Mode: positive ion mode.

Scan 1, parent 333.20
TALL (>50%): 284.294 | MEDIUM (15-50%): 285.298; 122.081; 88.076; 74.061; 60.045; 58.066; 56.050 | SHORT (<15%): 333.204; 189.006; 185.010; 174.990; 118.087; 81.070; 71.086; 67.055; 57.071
By mass alone: 122.081 C4H12NO3+, 118.087 C5H12NO2+, 88.076 C4H10NO+, 74.061 C3H8NO+, 71.086 C5H11+, 60.045 C2H6NO+, 58.066 C3H8N+, 56.050 C3H6N+. RT = 328 s

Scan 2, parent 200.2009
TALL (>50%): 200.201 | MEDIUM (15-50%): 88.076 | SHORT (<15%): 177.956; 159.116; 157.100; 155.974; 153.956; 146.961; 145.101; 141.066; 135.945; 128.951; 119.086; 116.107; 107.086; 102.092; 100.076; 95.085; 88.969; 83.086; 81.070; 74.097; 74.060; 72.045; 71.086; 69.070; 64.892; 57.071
By mass alone: 116.107 C6H14NO+, 102.092 C5H12NO+, 100.076 C5H10NO+, 88.076 C4H10NO+, 83.086 C6H11+, 74.097 C4H12N+, 74.060 C3H8NO+, 72.045 C3H6NO+, 71.086 C5H11+, 69.070 C5H9+, 57.071 C4H9+. RT = 328 s

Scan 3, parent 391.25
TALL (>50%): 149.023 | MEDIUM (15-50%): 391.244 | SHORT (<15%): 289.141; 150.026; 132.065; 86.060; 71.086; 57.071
By mass alone: 71.086 C5H11+, 57.071 C4H9+. RT = 328 s

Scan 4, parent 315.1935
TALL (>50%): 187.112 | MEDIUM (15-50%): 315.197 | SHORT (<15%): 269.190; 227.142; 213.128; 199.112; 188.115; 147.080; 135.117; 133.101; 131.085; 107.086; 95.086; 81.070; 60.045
By mass alone: 95.086 C7H11+, 81.070 C6H9+. RT = 329 s

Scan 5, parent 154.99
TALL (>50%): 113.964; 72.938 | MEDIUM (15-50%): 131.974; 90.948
Likely inorganic or metal-containing ion. Estimated probability 0.80. RT = 331 s

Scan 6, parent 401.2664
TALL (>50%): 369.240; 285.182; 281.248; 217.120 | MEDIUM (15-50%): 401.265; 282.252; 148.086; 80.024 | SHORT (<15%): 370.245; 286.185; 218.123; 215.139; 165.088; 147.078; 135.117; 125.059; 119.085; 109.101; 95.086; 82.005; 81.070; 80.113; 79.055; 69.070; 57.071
By mass alone: 109.101 C8H13+, 95.086 C7H11+, 81.070 C6H9+, 80.024 C3H2N3+, 69.070 C5H9+. RT = 333 s

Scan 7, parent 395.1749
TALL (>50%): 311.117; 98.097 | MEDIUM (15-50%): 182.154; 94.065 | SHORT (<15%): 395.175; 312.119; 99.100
By mass alone: 98.097 C6H12N+, 94.065 C6H8N+. RT = 334 s

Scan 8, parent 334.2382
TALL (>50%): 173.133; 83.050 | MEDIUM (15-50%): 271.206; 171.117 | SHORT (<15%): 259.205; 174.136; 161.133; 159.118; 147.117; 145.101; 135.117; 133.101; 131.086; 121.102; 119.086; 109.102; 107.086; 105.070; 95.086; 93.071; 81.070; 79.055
By mass alone: 173.133 C13H17+, 171.117 C13H15+, 161.133 C12H17+, 145.101 C11H13+, 131.086 C10H11+, 119.086 C9H11+, 107.086 C8H11+, 105.070 C8H9+, 95.086 C7H11+, 93.071 C7H9+, 83.050 C5H7O+, 81.070 C6H9+. RT = 338 s

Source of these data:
Source: Euphorbiaceae
Instrument: Q-Exactive Plus
Preparation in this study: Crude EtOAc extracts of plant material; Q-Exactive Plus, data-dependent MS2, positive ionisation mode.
Method: Q-Exactive Plus, ddMS2, positive mode
Material: plant crude extract
Extract: ethyl acetate
Setting: New Caledonia
Dataset: New Caledonian Euphorbiaceae part1
Accession: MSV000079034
